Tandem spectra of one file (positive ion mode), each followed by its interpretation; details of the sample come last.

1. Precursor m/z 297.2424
Major, 25-100%	95.0860 [C7H11+]	109.1016 [C8H13+]	185.0727	241.1352	279.2318 [C18H31O2+ (loss of H2O)]
Moderate, 5-25%	81.0705 [C6H9+]	107.0859 [C8H11+]	121.1014	123.1171 [C9H15+]	149.1327 [C11H17+]
Result: C18H33O3+; most likely C18H32O3 as [M+H]+. No structure assigned. (p = 0.74). tR 10.2 min.

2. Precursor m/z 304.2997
Major, 25-100%	91.0548 [C7H7+]	212.2373 [C14H30N+ (loss of C7H8)]	304.2999 [C21H38N+ precursor]
Result: [M]+ of C21H38N: Benzododecinium, CCCCCCCCCCCC[N+](C)(C)Cc1ccccc1, or an isomer much like it. (p = 0.97). tR 10.2 min.
Candidates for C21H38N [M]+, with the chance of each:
  0.97 Benzododecinium, CCCCCCCCCCCC[N+](C)(C)Cc1ccccc1
  0.03 not listed

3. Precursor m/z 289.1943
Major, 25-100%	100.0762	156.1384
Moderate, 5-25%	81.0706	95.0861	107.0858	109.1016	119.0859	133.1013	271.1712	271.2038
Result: Formula candidates: C14H29N2O2S+ (83% of fragment height). Top candidate: [M+H]+ of C14H28N2O2S. Assuming C14H29N2O2S+: fragment formulas: 156.1384 C9H18NO+, 133.1013 C10H13+, 119.0859 C9H11+, 109.1016 C8H13+, 107.0858 C8H11+, 100.0762 C5H10NO+, 95.0861 C7H11+, 81.0706 C6H9+. tR 10.2 min.

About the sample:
Study organism: Lingulodinium
Instrument: Q Exactive
Method: positive mode
Material: sea spray aerosol (PPL extracted)
Setting: coastal pier, red tide bloom
Study: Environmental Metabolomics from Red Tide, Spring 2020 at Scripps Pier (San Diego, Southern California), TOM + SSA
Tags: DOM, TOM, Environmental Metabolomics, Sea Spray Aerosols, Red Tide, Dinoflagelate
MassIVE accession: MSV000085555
